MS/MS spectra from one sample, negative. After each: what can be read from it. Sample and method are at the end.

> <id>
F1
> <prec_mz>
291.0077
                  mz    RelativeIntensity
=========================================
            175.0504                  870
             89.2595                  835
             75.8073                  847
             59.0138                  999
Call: Composition C7H14Cl2N2O4P-; not identified further. This scan alone may not settle the call. Retention time: 9.6 min. Energy setting: 77.

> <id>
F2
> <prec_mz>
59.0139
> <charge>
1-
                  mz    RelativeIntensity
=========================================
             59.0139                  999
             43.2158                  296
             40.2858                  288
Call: Composition C2H3O2-; not identified further. This scan alone may not settle the call. Retention time: 9.6 min. Energy setting: 77.

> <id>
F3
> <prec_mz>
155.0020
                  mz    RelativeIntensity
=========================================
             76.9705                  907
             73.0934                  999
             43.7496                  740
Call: Ion formula probably C3H7O5S-. This scan alone may not settle the call. Retention time: 9.6 min. Energy setting: 77.

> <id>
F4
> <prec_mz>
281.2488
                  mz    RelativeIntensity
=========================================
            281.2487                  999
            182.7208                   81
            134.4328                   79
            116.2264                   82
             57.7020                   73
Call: Composition C18H33O2-; not identified further. This scan alone may not settle the call. Retention time: 9.7 min. Energy setting: 77.

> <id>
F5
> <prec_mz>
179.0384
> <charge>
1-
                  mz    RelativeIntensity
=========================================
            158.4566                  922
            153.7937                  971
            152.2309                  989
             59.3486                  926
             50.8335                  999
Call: Ion formula probably C6H11O4S-. This scan alone may not settle the call. Some main peaks are unassigned, so the spectrum may be mixed. Retention time: 9.7 min. Energy setting: 77.

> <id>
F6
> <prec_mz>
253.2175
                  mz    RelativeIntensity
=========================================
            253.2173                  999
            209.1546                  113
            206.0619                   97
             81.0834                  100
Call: Ion C16H29O2-, likely [M-H]- of C16H30O2; structure open. Retention time: 9.7 min. Energy setting: 77.

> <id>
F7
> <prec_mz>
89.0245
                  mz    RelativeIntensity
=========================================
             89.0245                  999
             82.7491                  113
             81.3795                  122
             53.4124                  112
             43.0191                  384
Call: Composition C3H5O3-; not identified further. This scan alone may not settle the call. Retention time: 9.7 min. Energy setting: 77.
Peaks: 43.0191: C2H3O-; 89.0245: C3H5O3- precursor

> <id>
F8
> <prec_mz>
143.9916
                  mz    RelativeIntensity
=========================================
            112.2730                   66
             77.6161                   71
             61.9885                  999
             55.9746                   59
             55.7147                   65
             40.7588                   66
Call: Likely salt cluster ion: C2H3NO5Na-. This scan alone may not settle the call. Retention time: 9.7 min. Energy setting: 77.

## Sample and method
Organism: Escherichia coli
Mass spectrometer: Thermo Orbitrap Exploris 240
Strain: clinical isolate
Time: 0 h
Material: bacterial cell pellet
Treatment: untreated growth control
Dataset: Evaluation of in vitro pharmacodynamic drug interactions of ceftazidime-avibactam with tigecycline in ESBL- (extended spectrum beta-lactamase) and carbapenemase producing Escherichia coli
